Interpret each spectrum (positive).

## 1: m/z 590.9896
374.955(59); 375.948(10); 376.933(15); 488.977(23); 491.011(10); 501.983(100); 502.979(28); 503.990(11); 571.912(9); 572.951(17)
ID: Reads as inorganic or metal-containing ion. Retention 1.7 min.

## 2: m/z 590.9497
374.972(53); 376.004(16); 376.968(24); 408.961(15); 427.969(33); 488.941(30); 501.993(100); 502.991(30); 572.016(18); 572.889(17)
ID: Reads as inorganic or metal-containing ion. Retention 1.8 min.

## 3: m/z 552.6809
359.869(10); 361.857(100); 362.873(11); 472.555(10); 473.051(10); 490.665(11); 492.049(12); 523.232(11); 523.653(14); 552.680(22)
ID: Reads as inorganic or metal-containing ion. Retention 18.2 min.

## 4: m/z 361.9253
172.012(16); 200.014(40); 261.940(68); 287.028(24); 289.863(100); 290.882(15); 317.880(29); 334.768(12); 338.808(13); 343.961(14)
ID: Reads as inorganic or metal-containing ion. Retention 18.5 min.

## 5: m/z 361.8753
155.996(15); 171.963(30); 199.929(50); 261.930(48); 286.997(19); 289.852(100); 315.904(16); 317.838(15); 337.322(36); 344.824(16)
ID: Reads as inorganic or metal-containing ion. Retention 18.7 min.

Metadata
Species: Fungi
Acquired on: amaZon X
Preparation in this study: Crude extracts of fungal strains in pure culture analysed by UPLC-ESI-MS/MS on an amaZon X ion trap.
This injection: material: crude extract of pure fungal culture; setting: root endosphere isolate; method: UPLC-ESI-MS/MS, amaZon X
Data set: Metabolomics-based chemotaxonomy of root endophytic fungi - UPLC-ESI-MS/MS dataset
